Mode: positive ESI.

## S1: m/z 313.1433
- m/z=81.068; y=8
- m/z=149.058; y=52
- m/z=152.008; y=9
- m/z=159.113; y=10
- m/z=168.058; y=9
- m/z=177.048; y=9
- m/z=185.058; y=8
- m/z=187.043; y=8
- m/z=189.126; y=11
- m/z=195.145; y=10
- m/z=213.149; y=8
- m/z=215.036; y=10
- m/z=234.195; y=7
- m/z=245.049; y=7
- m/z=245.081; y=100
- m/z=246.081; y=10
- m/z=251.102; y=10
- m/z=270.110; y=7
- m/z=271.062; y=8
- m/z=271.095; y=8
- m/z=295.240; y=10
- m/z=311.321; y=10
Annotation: Precursor loses C5H8 to 245.081. Likely formula C19H20O4 ([M+H]+, ion C19H21O4+). Retention time: 7.4 min.

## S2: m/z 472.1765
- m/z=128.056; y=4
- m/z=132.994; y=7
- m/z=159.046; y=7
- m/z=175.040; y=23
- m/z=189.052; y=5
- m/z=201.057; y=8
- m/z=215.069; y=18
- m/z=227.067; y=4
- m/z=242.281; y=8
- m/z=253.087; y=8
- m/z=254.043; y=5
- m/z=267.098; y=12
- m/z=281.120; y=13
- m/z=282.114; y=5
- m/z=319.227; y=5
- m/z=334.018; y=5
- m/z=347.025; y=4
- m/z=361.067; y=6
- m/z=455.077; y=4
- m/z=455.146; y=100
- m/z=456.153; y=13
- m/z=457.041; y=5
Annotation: Best ion formula, uncertain: C28H26NO6+. Retention time: 7.4 min.

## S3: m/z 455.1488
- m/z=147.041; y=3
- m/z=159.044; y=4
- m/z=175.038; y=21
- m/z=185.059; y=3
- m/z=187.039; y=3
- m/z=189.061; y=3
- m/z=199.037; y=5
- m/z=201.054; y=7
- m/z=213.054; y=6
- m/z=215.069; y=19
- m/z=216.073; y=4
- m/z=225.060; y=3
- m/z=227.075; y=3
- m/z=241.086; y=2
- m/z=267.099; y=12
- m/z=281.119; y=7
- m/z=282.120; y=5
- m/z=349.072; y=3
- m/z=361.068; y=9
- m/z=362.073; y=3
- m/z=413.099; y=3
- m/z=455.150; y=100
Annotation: Precursor loses C3H6 to 413.099. Best ion formula, uncertain: C28H23O6+. Another ion of the same compound would help confirm this. Retention time: 7.4 min.

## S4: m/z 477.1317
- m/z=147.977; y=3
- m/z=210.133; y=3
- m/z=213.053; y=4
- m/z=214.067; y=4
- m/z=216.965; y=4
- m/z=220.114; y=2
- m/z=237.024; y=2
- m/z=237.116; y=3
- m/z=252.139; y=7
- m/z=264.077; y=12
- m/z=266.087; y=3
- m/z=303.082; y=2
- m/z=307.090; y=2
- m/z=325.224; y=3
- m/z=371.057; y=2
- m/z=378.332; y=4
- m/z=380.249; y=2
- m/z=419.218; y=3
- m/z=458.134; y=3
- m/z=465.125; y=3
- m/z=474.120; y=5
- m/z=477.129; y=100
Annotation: Best ion formula, uncertain: C28H22NaO6+. Another ion of the same compound would help confirm this. Retention time: 7.5 min.

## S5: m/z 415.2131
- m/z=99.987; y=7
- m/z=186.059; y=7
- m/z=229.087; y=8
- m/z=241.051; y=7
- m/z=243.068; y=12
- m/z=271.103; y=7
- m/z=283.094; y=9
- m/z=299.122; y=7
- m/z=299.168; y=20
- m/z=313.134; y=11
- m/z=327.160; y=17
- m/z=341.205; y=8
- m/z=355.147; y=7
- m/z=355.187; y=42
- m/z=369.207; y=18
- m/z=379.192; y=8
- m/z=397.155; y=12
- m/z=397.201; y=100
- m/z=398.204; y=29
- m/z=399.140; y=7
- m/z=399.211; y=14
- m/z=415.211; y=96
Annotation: Precursor loses H2O to 397.201, CH2O2 to 369.207. Best ion formula, uncertain: C24H31O6+. Retention time: 7.5 min.

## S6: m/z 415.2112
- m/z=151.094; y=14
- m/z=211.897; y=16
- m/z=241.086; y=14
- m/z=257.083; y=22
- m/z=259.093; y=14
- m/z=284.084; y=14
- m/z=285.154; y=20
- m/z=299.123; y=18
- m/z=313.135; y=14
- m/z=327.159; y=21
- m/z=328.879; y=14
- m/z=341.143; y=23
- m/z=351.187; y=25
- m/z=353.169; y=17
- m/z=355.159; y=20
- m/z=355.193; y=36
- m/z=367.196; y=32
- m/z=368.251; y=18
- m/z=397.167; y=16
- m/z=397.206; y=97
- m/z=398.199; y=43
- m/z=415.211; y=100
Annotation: Best ion formula, uncertain: C24H31O6+. This scan alone may not settle the call. Some main peaks are unassigned, so the spectrum may be mixed. Retention time: 7.5 min.

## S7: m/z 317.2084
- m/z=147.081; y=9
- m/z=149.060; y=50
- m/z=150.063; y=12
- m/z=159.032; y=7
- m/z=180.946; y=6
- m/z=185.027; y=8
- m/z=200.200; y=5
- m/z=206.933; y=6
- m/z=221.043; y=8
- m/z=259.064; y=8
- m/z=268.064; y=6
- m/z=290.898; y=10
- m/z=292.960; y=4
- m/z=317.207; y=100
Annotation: Composition C18H30NaO3+; not identified further. Another ion of the same compound would help confirm this. Retention time: 7.5 min.

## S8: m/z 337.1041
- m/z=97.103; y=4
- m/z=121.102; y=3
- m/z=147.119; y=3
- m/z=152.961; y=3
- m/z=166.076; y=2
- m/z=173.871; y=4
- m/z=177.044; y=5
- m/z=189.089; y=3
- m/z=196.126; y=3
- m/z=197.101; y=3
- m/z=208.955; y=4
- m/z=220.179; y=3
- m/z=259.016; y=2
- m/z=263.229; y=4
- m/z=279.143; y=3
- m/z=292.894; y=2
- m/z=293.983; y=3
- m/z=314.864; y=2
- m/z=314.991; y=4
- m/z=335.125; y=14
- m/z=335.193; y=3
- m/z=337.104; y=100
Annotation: Best ion formula, uncertain: C18H18NaO5+. Another ion of the same compound would help confirm this. Retention time: 7.5 min.

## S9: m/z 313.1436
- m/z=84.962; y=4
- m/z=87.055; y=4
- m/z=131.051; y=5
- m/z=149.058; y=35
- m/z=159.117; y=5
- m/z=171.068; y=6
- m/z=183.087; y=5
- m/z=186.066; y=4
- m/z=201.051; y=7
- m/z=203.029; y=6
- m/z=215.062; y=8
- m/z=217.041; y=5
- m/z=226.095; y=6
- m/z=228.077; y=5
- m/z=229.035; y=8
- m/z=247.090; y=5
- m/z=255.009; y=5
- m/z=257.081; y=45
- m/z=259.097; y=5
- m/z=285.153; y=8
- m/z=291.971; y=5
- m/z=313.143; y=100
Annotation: Precursor loses C4H8 to 257.081. Likely formula C19H20O4 ([M+H]+, ion C19H21O4+). Retention time: 7.5 min.

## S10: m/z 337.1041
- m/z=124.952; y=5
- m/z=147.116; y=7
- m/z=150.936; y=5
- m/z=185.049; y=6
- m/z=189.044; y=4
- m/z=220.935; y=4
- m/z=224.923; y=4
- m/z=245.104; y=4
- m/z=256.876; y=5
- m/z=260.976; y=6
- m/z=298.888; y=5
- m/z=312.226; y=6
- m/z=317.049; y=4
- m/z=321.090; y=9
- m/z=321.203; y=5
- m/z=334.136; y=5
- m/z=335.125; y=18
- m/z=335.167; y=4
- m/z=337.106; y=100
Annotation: Best ion formula, uncertain: C18H18NaO5+. Another ion of the same compound would help confirm this. Retention time: 7.5 min.

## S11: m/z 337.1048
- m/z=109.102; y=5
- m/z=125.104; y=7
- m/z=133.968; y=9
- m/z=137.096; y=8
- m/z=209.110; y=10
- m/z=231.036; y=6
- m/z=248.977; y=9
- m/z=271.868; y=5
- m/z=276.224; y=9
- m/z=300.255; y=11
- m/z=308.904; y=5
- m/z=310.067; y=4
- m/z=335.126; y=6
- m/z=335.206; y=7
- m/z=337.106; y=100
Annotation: Composition C18H18NaO5+; not identified further. Another ion of the same compound would help confirm this. Retention time: 7.5 min.

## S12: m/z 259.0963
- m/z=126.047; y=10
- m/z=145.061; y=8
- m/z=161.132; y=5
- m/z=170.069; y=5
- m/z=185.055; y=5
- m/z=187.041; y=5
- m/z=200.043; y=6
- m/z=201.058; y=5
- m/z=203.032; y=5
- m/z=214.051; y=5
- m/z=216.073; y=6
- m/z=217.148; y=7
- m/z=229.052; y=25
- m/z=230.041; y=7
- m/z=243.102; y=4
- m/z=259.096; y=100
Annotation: Precursor loses C4H8 to 203.032. Likely formula C15H14O4 ([M+H]+, ion C15H15O4+). Retention time: 7.6 min.

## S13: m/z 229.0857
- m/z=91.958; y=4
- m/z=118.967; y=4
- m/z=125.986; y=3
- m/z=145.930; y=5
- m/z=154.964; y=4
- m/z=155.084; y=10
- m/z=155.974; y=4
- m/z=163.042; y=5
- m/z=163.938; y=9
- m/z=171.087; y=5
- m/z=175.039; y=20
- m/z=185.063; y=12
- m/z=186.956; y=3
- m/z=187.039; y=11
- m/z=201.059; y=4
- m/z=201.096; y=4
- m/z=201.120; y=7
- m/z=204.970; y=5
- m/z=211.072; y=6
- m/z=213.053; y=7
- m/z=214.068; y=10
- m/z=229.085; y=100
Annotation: Precursor loses C3H6 to 187.039, C2H2O3 to 155.084. Likely formula C14H12O3 ([M+H]+, ion C14H13O3+). Retention time: 7.6 min.

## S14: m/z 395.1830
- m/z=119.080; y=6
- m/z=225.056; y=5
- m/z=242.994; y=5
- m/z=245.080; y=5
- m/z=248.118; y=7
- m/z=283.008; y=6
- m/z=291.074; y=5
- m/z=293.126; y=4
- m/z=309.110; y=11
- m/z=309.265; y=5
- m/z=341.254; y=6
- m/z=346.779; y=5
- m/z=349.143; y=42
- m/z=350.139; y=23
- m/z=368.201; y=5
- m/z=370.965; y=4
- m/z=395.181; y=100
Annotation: Precursor loses C2H6O to 349.143. Best ion formula, uncertain: C22H28NaO5+. Another ion of the same compound would help confirm this. Retention time: 7.6 min.

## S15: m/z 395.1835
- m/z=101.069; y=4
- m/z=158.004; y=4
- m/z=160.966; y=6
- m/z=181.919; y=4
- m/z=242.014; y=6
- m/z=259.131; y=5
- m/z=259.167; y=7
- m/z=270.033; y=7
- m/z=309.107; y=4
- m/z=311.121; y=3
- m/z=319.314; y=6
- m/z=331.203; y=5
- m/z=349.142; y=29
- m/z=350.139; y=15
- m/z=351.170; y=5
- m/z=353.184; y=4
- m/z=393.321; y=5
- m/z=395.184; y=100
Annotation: Precursor loses C2H6O to 349.142. Best ion formula, uncertain: C22H28NaO5+. Another ion of the same compound would help confirm this. Retention time: 7.6 min.

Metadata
Organism or sample type: Citrus sinensis
Acquired on: maXis 4G
Study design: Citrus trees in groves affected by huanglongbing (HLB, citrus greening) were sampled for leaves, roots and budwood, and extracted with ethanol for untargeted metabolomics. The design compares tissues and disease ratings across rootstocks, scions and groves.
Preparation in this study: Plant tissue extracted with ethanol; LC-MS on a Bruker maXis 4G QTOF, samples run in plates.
Material: Roots
Health: Sick
Hlb disease rating: 3
Genotype: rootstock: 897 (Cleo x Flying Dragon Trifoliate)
Strain: Ruby Red
Study: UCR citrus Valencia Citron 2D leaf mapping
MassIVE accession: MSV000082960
